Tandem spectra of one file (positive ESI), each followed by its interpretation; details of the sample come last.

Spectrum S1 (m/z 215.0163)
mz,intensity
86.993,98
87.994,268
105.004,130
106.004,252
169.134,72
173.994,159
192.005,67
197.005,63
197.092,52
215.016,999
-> Composition C6H8NaO7+; not identified further. This scan alone may not settle the call. Retention 0.8 min.

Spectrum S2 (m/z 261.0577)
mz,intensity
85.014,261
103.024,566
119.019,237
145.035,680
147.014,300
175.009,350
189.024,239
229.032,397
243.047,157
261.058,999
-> Composition C8H14NaO8+; not identified further. This scan alone may not settle the call. Retention 0.8 min.

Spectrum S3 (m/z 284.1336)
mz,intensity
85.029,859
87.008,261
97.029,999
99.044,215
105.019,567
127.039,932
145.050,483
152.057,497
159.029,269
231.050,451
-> Ion C10H22NO8+, likely [M+NH4]+ of C10H18O8; structure open. This scan alone may not settle the call. Estimated probability 0.92. Retention 0.8 min.
Peaks:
- 85.029: C4H5O2+
- 87.008: C3H3O3+
- 97.029: C5H5O2+
- 99.044: C5H7O2+
- 105.019: C3H5O4+
- 127.039: C6H7O3+
- 145.050: C6H9O4+

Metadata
Organism or sample type: Stachytarpheta cayennensis
Mass spectrometer: Q Exactive
Preparation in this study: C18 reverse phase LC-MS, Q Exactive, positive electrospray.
This injection: latitude and longitude as deposited: 21.63 N, 158.05 W; method: C18 reverse phase, positive mode, Q Exactive; extract: methanol-water (4:1); material: plant
Data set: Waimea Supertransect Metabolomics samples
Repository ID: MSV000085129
